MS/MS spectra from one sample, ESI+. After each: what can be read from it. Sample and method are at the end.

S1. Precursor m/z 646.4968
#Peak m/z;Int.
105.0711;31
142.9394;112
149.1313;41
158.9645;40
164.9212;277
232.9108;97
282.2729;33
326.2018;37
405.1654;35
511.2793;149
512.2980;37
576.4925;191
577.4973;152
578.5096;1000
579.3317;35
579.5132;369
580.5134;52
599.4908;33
Reads as inorganic or metal-containing ion. A better scan would help confirm this. Eluted at 678 s.

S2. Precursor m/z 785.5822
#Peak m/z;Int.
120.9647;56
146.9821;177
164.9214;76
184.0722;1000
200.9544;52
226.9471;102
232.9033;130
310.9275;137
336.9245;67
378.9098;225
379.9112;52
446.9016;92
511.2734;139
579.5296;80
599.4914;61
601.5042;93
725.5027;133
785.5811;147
Best ion formula, uncertain: C44H83NO8P+. The selected precursor is its M+1 isotope peak. Eluted at 792 s.

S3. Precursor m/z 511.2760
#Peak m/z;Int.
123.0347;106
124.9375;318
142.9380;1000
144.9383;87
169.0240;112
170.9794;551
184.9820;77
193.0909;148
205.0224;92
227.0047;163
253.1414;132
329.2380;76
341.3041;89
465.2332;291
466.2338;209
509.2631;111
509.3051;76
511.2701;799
By mass alone: 169.0240 C6H5N2O4+. Formula: undetermined. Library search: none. Eluted at 789 s.

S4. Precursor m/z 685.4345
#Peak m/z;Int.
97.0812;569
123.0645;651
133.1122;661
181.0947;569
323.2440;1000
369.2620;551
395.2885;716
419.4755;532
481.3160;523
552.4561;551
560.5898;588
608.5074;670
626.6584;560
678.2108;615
Best ion formula, uncertain: C42H63NaO4P+. This ion alone may not settle the call. Eluted at 718 s.

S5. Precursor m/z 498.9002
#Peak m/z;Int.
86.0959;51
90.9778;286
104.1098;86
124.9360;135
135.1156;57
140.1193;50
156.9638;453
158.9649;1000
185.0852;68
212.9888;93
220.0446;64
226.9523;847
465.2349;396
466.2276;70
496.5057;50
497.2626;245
Reads as salt cluster ion (C7H3O10F6Na6+). Eluted at 795 s.

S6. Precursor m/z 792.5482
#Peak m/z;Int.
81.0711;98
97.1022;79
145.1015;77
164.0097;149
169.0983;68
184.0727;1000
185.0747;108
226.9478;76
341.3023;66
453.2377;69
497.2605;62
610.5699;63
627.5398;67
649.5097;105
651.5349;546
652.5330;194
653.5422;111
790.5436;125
Best ion formula, uncertain: C45H79NO8P+. Eluted at 790 s.
Assigned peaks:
- 145.1015 = C11H13+
- 164.0097 = C4H7NO4P+
- 169.0983 = C6H18O3P+
- 453.2377 = C24H38O6P+
- 651.5349 = C43H71O4+

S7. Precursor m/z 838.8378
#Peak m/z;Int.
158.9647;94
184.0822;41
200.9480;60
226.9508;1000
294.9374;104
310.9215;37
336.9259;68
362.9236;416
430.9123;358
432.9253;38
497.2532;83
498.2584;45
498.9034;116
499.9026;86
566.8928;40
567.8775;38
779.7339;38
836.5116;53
Reads as salt cluster ion (C12H8O20F6Na11+). Eluted at 796 s.

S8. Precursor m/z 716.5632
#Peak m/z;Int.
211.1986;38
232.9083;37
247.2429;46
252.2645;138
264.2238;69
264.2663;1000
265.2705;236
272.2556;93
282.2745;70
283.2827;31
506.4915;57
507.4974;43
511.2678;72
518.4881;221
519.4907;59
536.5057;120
The ion is C40H78NO9+. A better scan would help confirm this. Eluted at 616 s.

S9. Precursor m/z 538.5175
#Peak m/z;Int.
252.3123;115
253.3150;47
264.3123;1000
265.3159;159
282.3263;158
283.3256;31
The ion is C34H68NO3+. A better scan would help confirm this. Much of the strong signal is not assigned to this ion. Eluted at 716 s.

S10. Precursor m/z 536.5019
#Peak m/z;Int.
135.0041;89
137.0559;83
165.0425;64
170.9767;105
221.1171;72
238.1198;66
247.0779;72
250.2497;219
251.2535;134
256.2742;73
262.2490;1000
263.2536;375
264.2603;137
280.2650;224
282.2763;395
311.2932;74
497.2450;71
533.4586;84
Best ion formula, uncertain: C34H66NO3+. A better scan would help confirm this. Much of the strong signal is not assigned to this ion. Eluted at 663 s.

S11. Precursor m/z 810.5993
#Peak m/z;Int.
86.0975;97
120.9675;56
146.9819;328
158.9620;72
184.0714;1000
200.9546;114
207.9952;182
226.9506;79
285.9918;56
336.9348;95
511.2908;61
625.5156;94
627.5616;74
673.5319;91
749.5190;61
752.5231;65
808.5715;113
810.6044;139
The ion is C46H85NO8P+. Eluted at 792 s.

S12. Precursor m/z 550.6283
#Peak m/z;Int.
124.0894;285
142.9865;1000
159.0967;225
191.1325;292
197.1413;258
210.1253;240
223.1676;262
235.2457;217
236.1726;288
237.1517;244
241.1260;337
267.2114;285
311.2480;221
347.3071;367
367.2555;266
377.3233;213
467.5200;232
Best ion formula, uncertain: C38H80N+. A better scan would help confirm this. Eluted at 736 s.

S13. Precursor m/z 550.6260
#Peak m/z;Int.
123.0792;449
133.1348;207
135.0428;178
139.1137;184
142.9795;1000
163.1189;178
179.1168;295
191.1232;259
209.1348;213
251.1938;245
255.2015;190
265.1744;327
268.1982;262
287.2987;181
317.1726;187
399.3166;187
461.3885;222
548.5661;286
Best ion formula, uncertain: C38H80N+. Eluted at 766 s.

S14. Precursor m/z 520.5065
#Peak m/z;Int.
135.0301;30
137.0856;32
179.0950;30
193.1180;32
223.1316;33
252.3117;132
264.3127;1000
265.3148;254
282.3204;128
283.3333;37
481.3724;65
The ion is C34H66NO2+. A better scan would help confirm this. Much of the strong signal is not assigned to this ion. Eluted at 716 s.

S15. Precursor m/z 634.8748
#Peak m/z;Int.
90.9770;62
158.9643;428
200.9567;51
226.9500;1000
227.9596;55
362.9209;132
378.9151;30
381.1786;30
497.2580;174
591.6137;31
Reads as inorganic or metal-containing ion. Eluted at 797 s.

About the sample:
Species: Mus musculus
Instrument: maXis 4G
Sample metadata: treatment: vehicle; extract: methanol-water (7:3); material: colon
Data set: Bile acids gavage experiment
